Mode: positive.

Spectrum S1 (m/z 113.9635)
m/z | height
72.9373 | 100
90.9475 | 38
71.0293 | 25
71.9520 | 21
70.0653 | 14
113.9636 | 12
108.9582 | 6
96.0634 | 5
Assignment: Likely iron adduct ion: FeC2H4NO+. Elutes at 0.2 min.

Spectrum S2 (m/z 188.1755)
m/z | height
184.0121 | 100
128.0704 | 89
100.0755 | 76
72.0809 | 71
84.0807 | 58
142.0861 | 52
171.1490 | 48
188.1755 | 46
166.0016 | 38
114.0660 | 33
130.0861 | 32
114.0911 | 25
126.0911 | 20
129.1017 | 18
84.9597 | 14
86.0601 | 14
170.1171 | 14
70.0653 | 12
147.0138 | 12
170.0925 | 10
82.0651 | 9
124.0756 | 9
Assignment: C9H22N3O+; most likely C9H21N3O as [M+H]+. No structure assigned. Elutes at 0.3 min.

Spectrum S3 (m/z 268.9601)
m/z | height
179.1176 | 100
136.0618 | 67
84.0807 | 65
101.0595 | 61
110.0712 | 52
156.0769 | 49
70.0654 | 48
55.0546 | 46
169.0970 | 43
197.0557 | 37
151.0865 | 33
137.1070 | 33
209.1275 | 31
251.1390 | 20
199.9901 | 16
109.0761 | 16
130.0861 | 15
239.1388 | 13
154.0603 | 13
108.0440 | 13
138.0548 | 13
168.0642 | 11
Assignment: Low-mass fragments fit 55.0546 C4H7+. Formula: undetermined. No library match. Elutes at 0.3 min.

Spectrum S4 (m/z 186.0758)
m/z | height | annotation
114.0660 | 100 | 
138.0549 | 40 | C7H8NO2+ (CH4O2 lost)
144.0654 | 38 | C6H10NO3+ (C2H2O lost)
140.0817 | 35 | 
186.0755 | 31 | precursor
73.0650 | 29 | C4H9O+
168.0652 | 26 | C8H10NO3+ (H2O lost)
126.0548 | 25 | C6H8NO2+ (C2H4O2 lost)
168.1004 | 25 | 
55.0547 | 25 | C4H7+
70.0653 | 24 | C4H8N+
84.0807 | 24 | C5H10N+
122.0599 | 22 | C7H8NO+ (CH2O2 + H2O lost)
98.0600 | 21 | C5H8NO+ (C3H4O3 lost)
140.1065 | 21 | 
128.0706 | 19 | C6H10NO2+ (C2H2O2 lost)
72.0808 | 16 | C4H10N+
140.0706 | 16 | C7H10NO2+ (CH2O2 lost)
126.0911 | 16 | 
86.0713 | 14 | 
96.0444 | 14 | C5H6NO+ (C3H6O3 lost)
168.1140 | 14 | 
Assignment: Composition C8H12NO4+; not identified further. Elutes at 0.3 min.
Ranked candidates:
- N-acetylglucosamine, CC(=O)NC1C(O)OC(CO)C(O)C1O as [M+H-2H2O]+: 27%
- CC(=O)NC1=CC(O)C(CO)OC1O as [M+H-H2O]+: 7%
- CC(=O)NC1C2OCC(O2)C(O)C1O as [M+H-H2O]+: 6%
- N-Acetyl-D-Mannosamine, CC(=O)NC(C=O)C(O)C(O)C(O)CO as [M+H-2H2O]+: 5%
- CC(=O)NC1C(O)OC2COC1C2O as [M+H-H2O]+: 3%
- none of these: 52%

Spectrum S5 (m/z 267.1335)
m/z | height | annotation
267.1333 | 100 | precursor
136.0617 | 41 | 
84.0808 | 34 | C5H10N+
130.0862 | 20 | C6H12NO2+
197.0555 | 14 | C8H9N2O4+ (C5H10 lost)
96.0442 | 12 | C5H6NO+
126.0913 | 10 | C7H12NO+
150.0552 | 7 | C8H8NO2+
249.1228 | 6 | C13H17N2O3+ (H2O lost)
101.0596 | 6 | C5H9O2+
55.0546 | 5 | C4H7+
172.0961 | 4 | C8H14NO3+ (C5H5NO lost)
167.0814 | 4 | C8H11N2O2+
86.0963 | 4 | C5H12N+
85.0649 | 3 | C5H9O+
60.0447 | 2 | C2H6NO+
154.0856 | 2 | C8H12NO2+
179.1175 | 2 | C10H15N2O+ (C3H4O3 lost)
225.1228 | 2 | C11H17N2O3+ (C2H2O lost)
223.0701 | 2 | C10H11N2O4+ (C3H8 lost)
67.0545 | 2 | C5H7+
81.0336 | 2 | C5H5O+
Assignment: Composition C13H19N2O4+; not identified further. Another ion of the same compound would help confirm this. Elutes at 0.4 min.

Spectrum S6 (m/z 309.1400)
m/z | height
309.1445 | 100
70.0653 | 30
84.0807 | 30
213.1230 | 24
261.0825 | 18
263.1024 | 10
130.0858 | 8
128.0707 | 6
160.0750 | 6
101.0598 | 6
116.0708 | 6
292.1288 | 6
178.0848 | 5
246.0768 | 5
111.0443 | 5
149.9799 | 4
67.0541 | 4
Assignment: Low-mass fragments fit 130.0858 C6H12NO2+, 128.0707 C6H10NO2+, 116.0708 C5H10NO2+, 101.0598 C5H9O2+, 84.0807 C5H10N+, 70.0653 C4H8N+, 67.0541 C5H7+. Often a marker: 84.0807 (lysine or pipecolate immonium), 70.0653 (proline immonium); isomers are possible. Ranked ion formulas (unconfirmed): C10H21N4O7+ 0.19. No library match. Elutes at 0.4 min.

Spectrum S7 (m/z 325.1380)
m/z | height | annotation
325.1398 | 100 | precursor
84.0809 | 49 | C5H10N+
307.1277 | 43 | C15H19N2O5+ (H2O lost)
280.1537 | 14 | 
238.0163 | 11 | 
85.0283 | 9 | C4H5O2+
70.0652 | 9 | C4H8N+
130.0858 | 9 | C6H12NO2+
101.0593 | 8 | C5H9O2+
271.0705 | 8 | 
208.0942 | 8 | 
307.1611 | 7 | 
272.8420 | 7 | 
83.0492 | 7 | C5H7O+
109.0765 | 7 | C6H9N2+
81.0334 | 7 | C5H5O+
55.0546 | 6 | C4H7+
69.8877 | 5 | 
61.9102 | 5 | 
Assignment: Ion formula probably C15H21N2O6+. A better scan would help confirm this. Elutes at 0.4 min.

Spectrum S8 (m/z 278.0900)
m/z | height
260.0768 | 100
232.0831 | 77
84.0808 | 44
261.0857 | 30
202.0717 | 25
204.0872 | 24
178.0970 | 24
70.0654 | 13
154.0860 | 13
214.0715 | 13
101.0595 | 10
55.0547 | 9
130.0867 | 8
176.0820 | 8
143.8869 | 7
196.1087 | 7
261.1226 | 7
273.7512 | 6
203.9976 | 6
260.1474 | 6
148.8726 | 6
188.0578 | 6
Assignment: Low-mass fragments fit 154.0860 C8H12NO2+, 101.0595 C5H9O2+, 84.0808 C5H10N+, 70.0654 C4H8N+, 55.0547 C4H7+. Often a marker: 84.0808 (lysine or pipecolate immonium); isomers are possible. Formula: undetermined. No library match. Elutes at 0.5 min.

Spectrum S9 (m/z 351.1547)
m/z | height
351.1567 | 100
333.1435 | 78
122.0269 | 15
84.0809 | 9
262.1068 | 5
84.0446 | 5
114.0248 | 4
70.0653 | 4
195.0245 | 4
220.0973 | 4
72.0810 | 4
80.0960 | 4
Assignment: Mass differences fit H2O to 333.1435. Ranked ion formulas (unconfirmed): C17H23N2O6+ 0.86. Top candidate: [M+H]+ of C17H22N2O6. If C17H23N2O6+: fragment formulas: 333.1435 C17H21N2O5+, 262.1068 C14H16NO4+, 220.0973 C12H14NO3+, 84.0809 C5H10N+, 84.0446 C4H6NO+, 72.0810 C4H10N+, 70.0653 C4H8N+. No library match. Elutes at 0.5 min.

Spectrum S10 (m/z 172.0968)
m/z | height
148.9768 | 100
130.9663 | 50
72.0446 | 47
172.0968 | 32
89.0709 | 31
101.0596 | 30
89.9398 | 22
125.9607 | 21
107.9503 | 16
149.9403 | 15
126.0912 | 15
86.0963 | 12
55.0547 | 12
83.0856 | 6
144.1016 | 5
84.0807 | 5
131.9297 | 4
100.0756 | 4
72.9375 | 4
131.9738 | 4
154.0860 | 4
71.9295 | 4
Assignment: Composition C8H14NO3+; not identified further. A better scan would help confirm this. Much of the strong signal is not assigned to this ion. Elutes at 0.5 min.

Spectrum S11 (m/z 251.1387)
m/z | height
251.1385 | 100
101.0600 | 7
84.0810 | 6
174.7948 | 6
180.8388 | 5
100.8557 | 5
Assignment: Ion formula probably C13H19N2O3+. Elutes at 0.6 min.

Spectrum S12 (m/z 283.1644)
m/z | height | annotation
283.1635 | 100 | precursor
183.1131 | 23 | C9H15N2O2+
83.0605 | 8 | C4H7N2+
101.0601 | 8 | C5H9O2+
58.0656 | 5 | C3H8N+
168.9294 | 5 | 
190.9054 | 5 | 
52.9441 | 4 | 
Assignment: Ion formula probably C14H23N2O4+. Another ion of the same compound would help confirm this. Elutes at 0.8 min.

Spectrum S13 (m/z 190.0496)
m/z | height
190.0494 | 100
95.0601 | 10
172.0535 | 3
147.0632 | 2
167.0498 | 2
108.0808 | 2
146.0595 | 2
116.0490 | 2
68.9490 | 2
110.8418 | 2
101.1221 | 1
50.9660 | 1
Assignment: Ion formula probably C10H8NO3+. A better scan would help confirm this. Elutes at 1.1 min.

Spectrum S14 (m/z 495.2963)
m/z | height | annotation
495.2966 | 100 | precursor
100.0756 | 33 | C5H10NO+
112.1120 | 32 | C7H14N+
84.0806 | 28 | C5H10N+
466.2700 | 24 | C27H36N3O4+ (CH3N lost)
155.1168 | 20 | C8H15N2O+
70.0652 | 8 | C4H8N+
225.0894 | 7 | C13H11N3O+•
98.0962 | 7 | C6H12N+
355.3275 | 6 | 
56.0500 | 6 | C3H6N+
153.8744 | 5 | 
69.9288 | 5 | 
Assignment: C28H39N4O4+; most likely C28H38N4O4 as [M+H]+. No structure assigned. Elutes at 2.5 min.
Ranked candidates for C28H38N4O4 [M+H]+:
- O=C1CC2NCCCNCCCCN(CCCN1)C(=O)CCc1ccc(O)c(c1)Oc1ccc2cc1 (in silico): 13%
- O=C1CC(c2ccc(O)cc2)NCCCNCCCCN(C(=O)C=Cc2ccc(O)cc2)CCCN1: 3%
- none of these: 84%

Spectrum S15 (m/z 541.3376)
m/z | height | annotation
191.0699 | 100 | C11H11O3+
112.1120 | 36 | C7H14N+
541.3386 | 28 | precursor
129.1380 | 23 | C7H17N2+
151.0756 | 11 | C9H11O2+
248.1279 | 10 | C14H18NO3+
84.0805 | 9 | C5H10N+
155.1172 | 6 | C8H15N2O+
87.9814 | 4 | 
Assignment: Ion formula probably C30H45N4O5+. A better scan would help confirm this. Elutes at 2.5 min.

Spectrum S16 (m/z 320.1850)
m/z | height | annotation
320.1850 | 100 | precursor
220.1327 | 20 | C13H18NO2+
101.0595 | 5 | C5H9O2+
188.1349 | 4 | 
146.8754 | 4 | 
116.0704 | 4 | C5H10NO2+
217.9548 | 3 | 
97.9881 | 3 | C3NO3+
Assignment: C18H26NO4+; most likely C18H25NO4 as [M+H]+. No structure assigned. Elutes at 2.6 min.

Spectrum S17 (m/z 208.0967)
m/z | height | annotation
84.9597 | 100 | 
108.0440 | 84 | C6H6NO+
101.0593 | 54 | C5H9O2+
55.0546 | 45 | C4H7+
180.1015 | 40 | C10H14NO2+ (CO lost)
120.0807 | 33 | C8H10N+ (C3H4O3 lost)
149.0596 | 29 | C9H9O2+ (C2H5NO lost)
122.0597 | 28 | C7H8NO+ (C4H6O2 lost)
83.0491 | 26 | C5H7O+
208.0963 | 24 | precursor
80.0494 | 23 | C5H6N+
143.9959 | 18 | 
125.9861 | 14 | 
150.0910 | 12 | C9H12NO+ (C2H2O2 lost)
148.0755 | 12 | C9H10NO+ (C2H4O2 lost)
162.0911 | 10 | C10H12NO+ (CH2O2 lost)
102.9702 | 9 | 
149.0963 | 7 | C10H13O+ (CHNO2 lost)
115.0782 | 6 | 
Assignment: Composition C11H14NO3+; not identified further. A better scan would help confirm this. Elutes at 2.6 min.
Ranked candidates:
- 5-[2-formyl-5-(hydroxymethyl)pyrrol-1-yl]pentanoic acid, O=Cc1ccc(CO)n1CCCCC(=O)O as [M+H-H2O]+ (in silico): 5%
- CC(C)C1C(=O)OCc2ccc(C=O)n21 as [M+H]+: 5%
- CC(CC(=O)O)Cn1c(C=O)ccc1CO as [M+H-H2O]+ (in silico): 3%
- none of these: 87%

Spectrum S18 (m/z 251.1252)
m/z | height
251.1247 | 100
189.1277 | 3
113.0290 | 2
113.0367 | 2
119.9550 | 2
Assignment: Ion formula probably C12H20NaO4+. Elutes at 2.6 min.

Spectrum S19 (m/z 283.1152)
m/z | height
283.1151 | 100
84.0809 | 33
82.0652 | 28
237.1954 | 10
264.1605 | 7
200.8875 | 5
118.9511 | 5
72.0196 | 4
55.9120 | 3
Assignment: Low-mass fragments fit 84.0809 C5H10N+, 82.0652 C5H8N+. Often a marker: 84.0809 (lysine or pipecolate immonium); isomers are possible. Formula: undetermined. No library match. Elutes at 2.6 min.

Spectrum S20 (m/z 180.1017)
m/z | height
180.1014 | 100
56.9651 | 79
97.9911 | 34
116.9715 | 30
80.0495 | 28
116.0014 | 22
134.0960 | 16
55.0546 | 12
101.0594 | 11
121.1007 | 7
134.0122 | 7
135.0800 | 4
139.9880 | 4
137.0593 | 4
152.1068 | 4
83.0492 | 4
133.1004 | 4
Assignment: Ion formula probably C10H14NO2+. Elutes at 2.6 min.

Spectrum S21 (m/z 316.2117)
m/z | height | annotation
130.0861 | 100 | C6H12NO2+
112.0754 | 46 | C6H10NO+
316.2116 | 38 | precursor
84.0809 | 22 | C5H10N+
101.0597 | 12 | C5H9O2+
100.0759 | 5 | C5H10NO+
Assignment: C16H30NO5+; most likely C16H29NO5 as [M+H]+. No structure assigned. Elutes at 2.8 min.

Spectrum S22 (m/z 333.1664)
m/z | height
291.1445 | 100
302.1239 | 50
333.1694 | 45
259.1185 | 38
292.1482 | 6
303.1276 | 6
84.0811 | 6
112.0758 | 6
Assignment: Mass differences fit CH5N to 302.1239. Low-mass fragments fit 112.0758 C6H10NO+, 84.0811 C5H10N+. Formula: undetermined. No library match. Elutes at 2.9 min.

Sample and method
Organism or sample type: Rattus norvegicus
MS platform: Q Exactive
Sample metadata: extract: 50% MeOH; setting: site MI; method: C18 reverse phase, positive mode, Q Exactive; material: cecum
Data set: CMI - SEED - Cecum Metabolomics
Repository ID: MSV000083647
